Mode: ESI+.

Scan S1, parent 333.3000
83.0853 73 C6H11+
85.0999 145
89.0593 948
95.0866 149
97.0997 110
113.1311 71
123.1169 81 C9H15+
133.0854 170
149.0603 206
151.0958 999 C6H15O4+
275.2356 165
317.2481 100
331.2308 82
333.3023 175 C19H41O4+ (precursor)
Annotation?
Ion C19H41O4+, likely [M+H]+ of C19H40O4; structure open. Class: Organooxygen compounds. A better scan would help confirm this. (p = 0.93). RT = 410 s.
Chance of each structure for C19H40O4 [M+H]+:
  2-[2-(2-tridecoxyethoxy)ethoxy]ethanol, CCCCCCCCCCCCCOCCOCCOCCO, p=0.46
  2-[2-[2-(11-methyldodecoxy)ethoxy]ethoxy]ethanol, CC(C)CCCCCCCCCCOCCOCCOCCO, p=0.04
  none of these, p=0.50

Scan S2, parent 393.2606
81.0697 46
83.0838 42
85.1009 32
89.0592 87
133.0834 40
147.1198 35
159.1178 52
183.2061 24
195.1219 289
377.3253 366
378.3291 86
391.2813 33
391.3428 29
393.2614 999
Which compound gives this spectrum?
Best ion formula, uncertain: C21H38NaO5+. Another ion of the same compound would help confirm this. RT = 416 s

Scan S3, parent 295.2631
87.0438 51 C4H7O2+
93.0704 24
95.0477 73
95.0853 19
107.0854 16
113.0599 692 C6H9O2+
114.0624 16
119.0842 16
127.0745 17
133.0995 17
259.2406 16
295.2633 999 C19H35O2+ (precursor)
Annotation?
Ion C19H35O2+, likely [M+H]+ of C19H34O2; structure open. (p = 0.72). RT = 406 s.
Chance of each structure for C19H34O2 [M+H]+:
  tridecyl (2E,4E)-hexa-2,4-dienoate, CC=CC=CC(=O)OCCCCCCCCCCCCC, p=0.13
  none of these, p=0.87

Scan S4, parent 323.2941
81.0693 136 C6H9+
83.0853 72 C6H11+
87.0434 109 C4H7O2+
95.0850 178 C7H11+
97.1017 76 C7H13+
109.1016 143 C8H13+
121.1012 127 C9H13+
123.1162 76 C9H15+
133.1013 59 C10H13+
135.1162 131 C10H15+
287.2719 162 C21H35+
305.2843 195 C21H37O+
321.2397 684
323.2939 999 C21H39O2+ (precursor)
Annotation?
Ion formula C21H39O2+; adduct and structure open. A better scan would help confirm this. (p = 0.95). RT = 394 s

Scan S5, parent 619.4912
321.2402 999 C18H34NaO3+
322.2436 193
323.2459 22
What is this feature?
Best ion formula, uncertain: C36H68NaO6+. (p = 0.82). RT = 393 s

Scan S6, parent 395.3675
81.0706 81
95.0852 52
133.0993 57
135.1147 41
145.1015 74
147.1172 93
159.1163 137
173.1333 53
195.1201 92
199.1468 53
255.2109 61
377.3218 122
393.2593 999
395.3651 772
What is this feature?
Best ion formula, uncertain: C29H47+. A better scan would help confirm this. RT = 418 s

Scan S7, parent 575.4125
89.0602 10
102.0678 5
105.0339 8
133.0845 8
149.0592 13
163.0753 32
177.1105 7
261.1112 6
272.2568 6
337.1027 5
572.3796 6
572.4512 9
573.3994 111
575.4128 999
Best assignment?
Ion formula C29H60NaO9+; adduct and structure open. Another ion of the same compound would help confirm this. RT = 385 s

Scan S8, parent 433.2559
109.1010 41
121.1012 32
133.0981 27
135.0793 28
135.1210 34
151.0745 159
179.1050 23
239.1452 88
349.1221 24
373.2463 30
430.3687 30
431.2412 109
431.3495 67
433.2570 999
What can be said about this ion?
Best ion formula, uncertain: C23H38NaO6+. RT = 414 s

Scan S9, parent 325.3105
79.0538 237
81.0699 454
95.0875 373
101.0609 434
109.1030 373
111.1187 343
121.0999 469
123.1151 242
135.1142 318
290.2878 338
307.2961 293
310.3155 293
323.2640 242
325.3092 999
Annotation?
Best ion formula, uncertain: C21H41O2+. RT = 423 s

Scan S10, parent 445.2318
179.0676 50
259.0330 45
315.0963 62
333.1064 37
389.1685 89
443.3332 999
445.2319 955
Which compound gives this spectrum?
Best ion formula, uncertain: C20H39NaO7P+. RT = 398 s

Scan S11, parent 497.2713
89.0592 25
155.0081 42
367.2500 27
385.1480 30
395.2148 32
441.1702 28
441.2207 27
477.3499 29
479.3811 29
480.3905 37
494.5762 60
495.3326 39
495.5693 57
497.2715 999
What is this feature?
Best ion formula, uncertain: C28H42NaO4S+. A better scan would help confirm this. RT = 412 s

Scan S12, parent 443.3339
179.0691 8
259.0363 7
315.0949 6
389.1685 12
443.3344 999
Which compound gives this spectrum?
Ion formula C23H48NaO6+; adduct and structure open. Another ion of the same compound would help confirm this. RT = 400 s

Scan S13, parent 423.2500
134.9836 151 C3H4O4P+
152.9942 299 C3H6O5P+
162.9785 213 C4H4O5P+
180.9890 999 C4H6O6P+
181.9929 44
198.9998 215 C4H8O7P+
237.0514 359 C8H14O6P+
255.0620 57 C8H16O7P+
293.1144 230 C12H22O6P+
311.1245 185 C12H24O7P+
349.1772 123 C16H30O6P+
367.1871 236 C16H32O7P+
368.1912 37
423.2503 277 C20H40O7P+ (precursor)
Annotation?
Likely dibutyl 2-dibutoxyphosphorylbutanedioate, CCCCOC(=O)CC(C(=O)OCCCC)P(=O)(OCCCC)OCCCC (C20H39O7P, [M+H]+). (p = 0.76). RT = 398 s.
Chance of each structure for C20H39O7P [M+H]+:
  dibutyl 2-dibutoxyphosphorylbutanedioate, CCCCOC(=O)CC(C(=O)OCCCC)P(=O)(OCCCC)OCCCC, p=0.76
  none of these, p=0.24

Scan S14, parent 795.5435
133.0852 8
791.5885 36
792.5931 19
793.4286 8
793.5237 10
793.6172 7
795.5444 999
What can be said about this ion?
Ion formula C39H80NaO14+; adduct and structure open. Another ion of the same compound would help confirm this. RT = 387 s

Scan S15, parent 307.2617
81.0696 557 C6H9+
83.0854 136 C6H11+
95.0853 816 C7H11+
107.0725 152
109.0995 456
121.0994 263
123.1188 391
131.0861 144 C10H11+
137.1317 223 C10H17+
243.2074 166
261.2211 521 C18H29O+
305.1368 134
305.3081 148
307.2621 999 C20H35O2+ (precursor)
What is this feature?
A weak lead: FA 18:3 ethyl ester, C20H34O2, [M+H]+. (p = 0.58). RT = 418 s

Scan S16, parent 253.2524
81.0689 104 C6H9+
83.0846 42 C6H11+
95.0860 49 C7H11+
97.1018 81 C7H13+
109.1008 73 C8H13+
111.1180 33
123.1172 121 C9H15+
125.1332 26 C9H17+
137.1328 28 C10H17+
141.1275 535 C9H17O+
142.1295 48
165.1640 28 C12H21+
235.2404 77 C17H31+
253.2532 999 C17H33O+ (precursor)
What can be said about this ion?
Ion C17H33O+, likely [M+H]+ of C17H32O; structure open. (p = 0.89). RT = 393 s

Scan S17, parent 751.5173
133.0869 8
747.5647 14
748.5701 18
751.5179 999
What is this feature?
Ion formula C37H76NaO13+; adduct and structure open. Another ion of the same compound would help confirm this. RT = 395 s

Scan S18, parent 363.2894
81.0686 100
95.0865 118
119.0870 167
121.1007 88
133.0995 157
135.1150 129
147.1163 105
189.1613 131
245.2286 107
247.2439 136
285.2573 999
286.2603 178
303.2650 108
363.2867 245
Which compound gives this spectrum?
Best ion formula, uncertain: C23H39O3+. A better scan would help confirm this. RT = 415 s

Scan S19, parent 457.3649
135.1178 117
163.1469 106 C12H19+
189.1653 229
191.1788 999 C14H23+
192.1812 168
203.1799 470 C15H23+
205.1933 126
207.1735 69 C14H23O+
235.1697 82 C15H23O2+
249.1835 560 C16H25O2+
439.3613 360
440.3596 140
441.3354 70 C29H45O3+
455.3321 209
What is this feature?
Best ion formula, uncertain: C30H49O3+. Another ion of the same compound would help confirm this. (p = 0.74). RT = 411 s

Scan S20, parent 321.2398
79.0535 19 C6H7+
81.0702 39 C6H9+
83.0855 16 C6H11+
87.0440 35 C4H7O2+
95.0851 27 C7H11+
97.1019 16 C7H13+
109.1011 23 C8H13+
113.0590 79 C6H9O2+
121.1007 20 C9H13+
133.1001 19 C10H13+
135.1151 28
305.2852 26
319.2640 23
321.2398 999 C18H34NaO3+ (precursor)
What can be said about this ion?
Best ion formula, uncertain: C18H34NaO3+. (p = 0.78). RT = 394 s.
Chance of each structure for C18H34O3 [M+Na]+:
  FA 18:1+1O, CCCCCCCCC1OC1CCCCCCCC(=O)O, p=0.06
  none of these, p=0.94

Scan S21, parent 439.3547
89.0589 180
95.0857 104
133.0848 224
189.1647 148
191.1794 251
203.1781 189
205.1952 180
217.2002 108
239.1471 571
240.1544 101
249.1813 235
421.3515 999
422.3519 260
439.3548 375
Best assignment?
Ion formula C30H47O2+; adduct and structure open. A better scan would help confirm this. Much of the strong signal is not assigned to this ion. RT = 411 s

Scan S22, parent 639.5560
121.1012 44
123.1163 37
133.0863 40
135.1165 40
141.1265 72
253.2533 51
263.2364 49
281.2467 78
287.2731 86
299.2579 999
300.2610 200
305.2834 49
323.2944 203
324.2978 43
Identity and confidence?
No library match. Tentative formulas, best first: C39H75O6+ (82% of fragment height). The first would be C39H74O6 as [M+H]+. Assuming C39H75O6+: fragments: 323.2944 C21H39O2+, 305.2834 C21H37O+, 299.2579 C18H35O3+, 287.2731 C21H35+, 281.2467 C18H33O2+, 263.2364 C18H31O+, 253.2533 C17H33O+, 141.1265 C9H17O+, 135.1165 C10H15+, 121.1012 C9H13+. RT = 395 s

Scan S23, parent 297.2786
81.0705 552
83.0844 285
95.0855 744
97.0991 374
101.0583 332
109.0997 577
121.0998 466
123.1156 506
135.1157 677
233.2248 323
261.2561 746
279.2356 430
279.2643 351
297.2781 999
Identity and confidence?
Ion formula C19H37O2+; adduct and structure open. RT = 386 s

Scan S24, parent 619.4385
261.2552 9
283.2648 6
284.2630 6
297.2791 10 C19H37O2+
298.2830 10
319.2241 17
320.2218 5
321.2392 124
322.2426 24
323.2510 8
599.4616 6
616.4882 9
617.4180 32
619.4388 999 C31H64NaO10+ (precursor)
What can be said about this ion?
Ion C31H64NaO10+, likely [M+Na]+ of C31H64O10; structure open. Another ion of the same compound would help confirm this. (p = 0.75). RT = 387 s

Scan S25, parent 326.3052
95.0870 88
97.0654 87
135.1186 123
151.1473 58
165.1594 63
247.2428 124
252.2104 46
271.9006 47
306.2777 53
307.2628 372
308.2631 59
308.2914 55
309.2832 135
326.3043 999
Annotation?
Ion formula C20H40NO2+; adduct and structure open. RT = 411 s

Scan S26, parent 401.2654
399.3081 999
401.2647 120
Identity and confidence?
Best ion formula, uncertain: C23H38NaO4+. Another ion of the same compound would help confirm this. Much of the strong signal is not assigned to this ion. RT = 417 s

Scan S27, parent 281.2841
81.0700 717 C6H9+
83.0864 619
95.0841 431
96.0804 152
97.1021 364
109.1016 883 C8H13+
123.1217 483
125.1322 282 C9H17+
137.1329 455 C10H17+
139.1470 152 C10H19+
151.1469 155 C11H19+
207.2091 146
279.2436 149
281.2845 999 C19H37O+ (precursor)
Annotation?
A weak lead: FOH 19:2, C19H36O, [M+H]+. A better scan would help confirm this. (p = 0.69). RT = 412 s

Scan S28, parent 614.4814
89.0595 173 C4H9O2+
133.0859 185 C6H13O3+
134.0895 33
177.1104 52
183.2111 33 C13H27+
221.1396 26 C13H19NO2+•
271.2617 29 C17H35O2+
277.2538 116
315.2892 28 C19H39O3+
325.1968 26
415.2501 43
597.4578 240 C31H65O10+
598.4641 100
614.4832 999 C31H68NO10+ (precursor)
Identity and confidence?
Best ion formula, uncertain: C31H68NO10+. Another ion of the same compound would help confirm this. (p = 0.72). RT = 405 s

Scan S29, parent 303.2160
89.0229 899 C3H5O3+
145.0858 999 C7H13O3+
146.0886 85
173.0793 24
201.1478 160 C11H21O3+
202.1530 28
219.1589 23
287.2733 24
Best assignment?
Likely dibutyl 2-butoxybutanedioate, CCCCOC(=O)CC(OCCCC)C(=O)OCCCC (C16H30O5, [M+H]+). (p = 0.72). RT = 396 s.
Chance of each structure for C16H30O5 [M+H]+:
  dibutyl 2-butoxybutanedioate, CCCCOC(=O)CC(OCCCC)C(=O)OCCCC, p=0.72
  bis(2-methylpropyl) 2-(2-methylpropoxy)butanedioate, CC(C)COC(=O)CC(OCC(C)C)C(=O)OCC(C)C, p=0.03
  none of these, p=0.25

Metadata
Organism or sample type: Homo sapiens
Mass spectrometer: maXis
Study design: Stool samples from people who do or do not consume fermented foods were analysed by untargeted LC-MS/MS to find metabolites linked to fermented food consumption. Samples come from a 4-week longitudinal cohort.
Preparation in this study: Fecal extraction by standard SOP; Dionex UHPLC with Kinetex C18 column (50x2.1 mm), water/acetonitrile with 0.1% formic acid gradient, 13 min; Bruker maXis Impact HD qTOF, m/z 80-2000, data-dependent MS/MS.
Material: feces
Title: Danone fermentation study
Keywords: fecal, fermentation, fermented foods
